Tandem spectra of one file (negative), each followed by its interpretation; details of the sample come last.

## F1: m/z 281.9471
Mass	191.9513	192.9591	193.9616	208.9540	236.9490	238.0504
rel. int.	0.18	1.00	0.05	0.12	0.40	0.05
Likely inorganic or metal-containing ion. Energy setting: 30.

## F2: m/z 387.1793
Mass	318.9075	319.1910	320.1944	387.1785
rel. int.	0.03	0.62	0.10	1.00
Tentative composition C20H28NaO6-. This ion alone may not settle the call. Energy setting: 20.

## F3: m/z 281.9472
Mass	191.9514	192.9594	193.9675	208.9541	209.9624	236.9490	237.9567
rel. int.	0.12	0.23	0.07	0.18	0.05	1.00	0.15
Likely inorganic or metal-containing ion. Energy setting: 20.

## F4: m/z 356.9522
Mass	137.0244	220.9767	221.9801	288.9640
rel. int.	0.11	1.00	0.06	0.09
Likely inorganic or metal-containing ion. Energy setting: 25.

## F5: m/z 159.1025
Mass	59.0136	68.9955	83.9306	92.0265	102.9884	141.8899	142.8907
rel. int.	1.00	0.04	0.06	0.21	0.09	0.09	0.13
C8H15O3-; most likely C8H16O3 as [M-H]-. No structure assigned. This scan alone may not settle the call. Energy setting: 50.
Candidates for C8H16O3 [M-H]-, with the chance of each: 3-Hydroxyoctanoic acid, CCCCCC(O)CC(=O)O 12%; other 88%

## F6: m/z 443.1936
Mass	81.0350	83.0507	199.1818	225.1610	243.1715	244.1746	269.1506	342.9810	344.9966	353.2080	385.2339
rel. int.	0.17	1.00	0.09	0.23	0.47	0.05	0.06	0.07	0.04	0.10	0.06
Tentative formulas, best first: C22H27N4O6- 0.39. Fragments with one fitting formula: 83.0507 C5H7O-, 81.0350 C5H5O-. Energy setting: 50.

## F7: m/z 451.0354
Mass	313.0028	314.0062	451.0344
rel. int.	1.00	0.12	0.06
Tentative formulas, best first: C20H11N4O7S- 0.21. Energy setting: 25.

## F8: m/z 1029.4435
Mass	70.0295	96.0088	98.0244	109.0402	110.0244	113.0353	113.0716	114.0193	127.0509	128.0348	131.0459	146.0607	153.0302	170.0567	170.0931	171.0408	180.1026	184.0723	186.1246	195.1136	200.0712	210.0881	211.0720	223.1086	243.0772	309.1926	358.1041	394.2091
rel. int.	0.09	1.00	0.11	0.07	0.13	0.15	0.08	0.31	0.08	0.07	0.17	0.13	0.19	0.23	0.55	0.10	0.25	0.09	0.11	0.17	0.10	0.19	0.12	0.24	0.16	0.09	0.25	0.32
Fragments with one fitting formula: 170.0931 C7H12N3O2-, 170.0567 C6H8N3O3-, 153.0302 C6H5N2O3-, 114.0193 C4H4NO3-, 113.0353 C4H5N2O2-, 110.0244 C5H4NO2-, 98.0244 C4H4NO2-, 96.0088 C4H2NO2-. Energy setting: 50.

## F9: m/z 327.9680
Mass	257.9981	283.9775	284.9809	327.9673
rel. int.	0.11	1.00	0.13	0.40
Likely inorganic or metal-containing ion. Energy setting: 30.

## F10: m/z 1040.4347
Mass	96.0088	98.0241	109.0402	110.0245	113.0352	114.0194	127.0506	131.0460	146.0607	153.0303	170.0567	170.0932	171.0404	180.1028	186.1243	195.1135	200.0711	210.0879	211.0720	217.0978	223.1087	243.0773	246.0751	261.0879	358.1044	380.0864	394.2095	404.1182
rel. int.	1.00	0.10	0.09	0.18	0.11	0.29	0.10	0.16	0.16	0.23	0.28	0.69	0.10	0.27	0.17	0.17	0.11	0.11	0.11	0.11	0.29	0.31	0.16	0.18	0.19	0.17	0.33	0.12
Fragments with one fitting formula: 170.0932 C7H12N3O2-, 170.0567 C6H8N3O3-, 153.0303 C6H5N2O3-, 127.0506 C5H7N2O2-, 114.0194 C4H4NO3-, 113.0352 C4H5N2O2-, 110.0245 C5H4NO2-, 96.0088 C4H2NO2-. Energy setting: 50.

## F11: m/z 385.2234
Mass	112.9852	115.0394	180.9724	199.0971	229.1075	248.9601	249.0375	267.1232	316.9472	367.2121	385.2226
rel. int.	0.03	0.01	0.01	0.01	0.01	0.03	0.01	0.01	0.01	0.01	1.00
Ion formula C20H33O7-; adduct and structure open. This scan alone may not settle the call. Energy setting: 10.

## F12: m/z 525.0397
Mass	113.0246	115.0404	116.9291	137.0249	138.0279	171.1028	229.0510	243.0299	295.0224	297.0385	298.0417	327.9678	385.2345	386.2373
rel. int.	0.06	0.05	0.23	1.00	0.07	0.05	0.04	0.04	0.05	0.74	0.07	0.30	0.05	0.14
Fragments with one fitting formula: 171.1028 C9H15O3-, 115.0404 C5H7O3-, 113.0246 C5H5O3-. Energy setting: 25.

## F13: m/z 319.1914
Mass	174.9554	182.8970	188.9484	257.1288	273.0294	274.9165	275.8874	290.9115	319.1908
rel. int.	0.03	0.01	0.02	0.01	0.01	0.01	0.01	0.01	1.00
Ion formula C19H27O4-; adduct and structure open. This scan alone may not settle the call. Energy setting: 10.

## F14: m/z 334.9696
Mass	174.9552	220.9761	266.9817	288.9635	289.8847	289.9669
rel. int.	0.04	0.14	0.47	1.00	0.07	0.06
Likely inorganic or metal-containing ion. Energy setting: 10.

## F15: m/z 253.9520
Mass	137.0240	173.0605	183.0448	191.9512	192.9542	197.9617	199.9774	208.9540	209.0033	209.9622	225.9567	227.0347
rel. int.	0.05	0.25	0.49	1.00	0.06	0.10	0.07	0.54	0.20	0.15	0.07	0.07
Likely inorganic or metal-containing ion. Energy setting: 25.

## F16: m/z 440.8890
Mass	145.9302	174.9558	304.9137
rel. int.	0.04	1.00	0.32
Likely inorganic or metal-containing ion. This scan alone may not settle the call. Energy setting: 30.

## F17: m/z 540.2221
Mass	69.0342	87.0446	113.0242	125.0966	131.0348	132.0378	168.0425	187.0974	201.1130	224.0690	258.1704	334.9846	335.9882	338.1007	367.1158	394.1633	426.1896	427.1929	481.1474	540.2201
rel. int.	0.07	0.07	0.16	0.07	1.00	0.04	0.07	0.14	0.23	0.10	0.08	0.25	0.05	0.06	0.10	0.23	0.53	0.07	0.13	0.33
Neutral losses: C3H9N to 481.1474, C6H10O4 to 394.1633. Fragments with one fitting formula: 131.0348 C5H7O4-, 113.0242 C5H5O3-, 87.0446 C4H7O2-, 69.0342 C4H5O-. Often a marker: 113.0242 (hexuronic acid or hexose fragment); isomers are possible. Energy setting: 25.

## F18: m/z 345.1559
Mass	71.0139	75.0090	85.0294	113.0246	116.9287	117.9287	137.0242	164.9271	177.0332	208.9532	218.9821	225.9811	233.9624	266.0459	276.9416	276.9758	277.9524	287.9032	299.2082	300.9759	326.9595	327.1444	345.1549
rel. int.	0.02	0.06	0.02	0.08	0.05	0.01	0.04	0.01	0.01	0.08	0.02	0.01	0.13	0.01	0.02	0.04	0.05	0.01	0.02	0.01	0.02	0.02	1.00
Neutral losses: H2O to 327.1444. Fragments with one fitting formula: 113.0246 C5H5O3-, 85.0294 C4H5O2-, 75.0090 C2H3O3-, 71.0139 C3H3O2-. Often a marker: 113.0246 (hexuronic acid or hexose fragment); isomers are possible. Energy setting: 20.

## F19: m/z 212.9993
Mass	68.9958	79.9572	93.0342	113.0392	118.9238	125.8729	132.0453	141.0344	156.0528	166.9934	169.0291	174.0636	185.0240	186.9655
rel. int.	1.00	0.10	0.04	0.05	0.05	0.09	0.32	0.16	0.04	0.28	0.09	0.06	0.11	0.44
Neutral losses: CH2O2 to 166.9934. Energy setting: 30.

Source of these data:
Organism listed for the study: Homo sapiens
Dataset: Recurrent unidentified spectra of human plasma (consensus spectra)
